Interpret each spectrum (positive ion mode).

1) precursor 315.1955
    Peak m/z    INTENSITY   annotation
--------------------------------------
     79.0549           11      C6H7+
     81.0706           14      C6H9+
     91.0548           14      C7H7+
     93.0704           11      C7H9+
     95.0496           10     C6H7O+
     95.0860           11     C7H11+
    105.0702           15      C8H9+
    107.0860           11     C8H11+
    109.0652           12     C7H9O+
    109.1015           16     C8H13+
    117.0702           11      C9H9+
    119.0859           14     C9H11+
    129.0700           11     C10H9+
    131.0857           14    C10H11+
    133.1013           11    C10H13+
    143.0856           13    C11H11+
    145.1012           13
    147.0805            9   C10H11O+
    157.1012           15    C12H13+
    159.1170           10    C12H15+
    171.1167           13    C13H15+
    173.0961           10   C12H13O+
    185.0965           10   C13H13O+
    187.1118          100   C13H15O+
    195.1173           12    C15H15+
    197.1330           10    C15H17+
    199.1118           18   C14H15O+
    213.1279           14   C15H17O+
    223.1118           15
    227.1428           11
    229.1954           19 C17H25+ (loss of C3H2O3)
    241.1228           11 C16H17O2+ (loss of C4H10O)
    269.1899           21
    279.1740           10
    297.1842           45
    315.1951           99  precursor
Tentatively CC(C)c1ccc2c(c1)C(=O)CC1C(C)(C(=O)O)CCCC21C or a related isomer (C20H26O3, [M+H]+). Class: Prenol lipids. Confidence 0.55. It comes off at 10.1 min.
Possible structures for C20H26O3 [M+H]+ (probability): CC(C)c1ccc2c(c1)C(=O)CC1C(C)(C(=O)O)CCCC21C, p=15%; not listed, p=85%

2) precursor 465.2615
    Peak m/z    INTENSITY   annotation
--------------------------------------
     79.0549            4      C6H7+
     81.0705           16      C6H9+
     83.0862           11     C6H11+
     93.0704            7      C7H9+
     95.0860           14     C7H11+
     97.1016            9     C7H13+
     98.9846           19     H4O4P+
    107.0859            5     C8H11+
    109.1015            7     C8H13+
    121.1014           13     C9H13+
    123.1170            5     C9H15+
    135.1169           10    C10H15+
    136.9999            5   C3H6O4P+
    149.1326            4    C11H17+
    155.0104           48   C3H8O5P+
    219.2107            5    C16H27+
    237.2213            8   C16H29O+
    311.2580          100
    447.2507           12 C22H40O7P+ (loss of H2O)
Ion formula probably C22H42O8P+. Confidence 0.81. It comes off at 10.0 min.

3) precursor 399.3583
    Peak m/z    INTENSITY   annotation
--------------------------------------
     81.0705            5      C6H9+
     95.0860            5     C7H11+
    109.1016            5     C8H13+
    121.1014            3
    130.0864           43  C6H12NO2+
    145.1014            3
    228.1958           63 C13H26NO2+
    296.2948          100
    399.3585           22  precursor
The ion is C23H47N2O3+. Confidence 0.99. It comes off at 10.2 min.

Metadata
Source given for the study: environmental samples
Acquired on: Q Exactive
Preparation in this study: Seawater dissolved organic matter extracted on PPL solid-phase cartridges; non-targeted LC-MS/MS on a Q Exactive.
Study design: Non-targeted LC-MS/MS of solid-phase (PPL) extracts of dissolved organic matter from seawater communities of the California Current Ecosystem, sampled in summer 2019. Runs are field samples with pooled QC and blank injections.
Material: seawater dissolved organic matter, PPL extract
Extract: PPL solid-phase extraction
Setting: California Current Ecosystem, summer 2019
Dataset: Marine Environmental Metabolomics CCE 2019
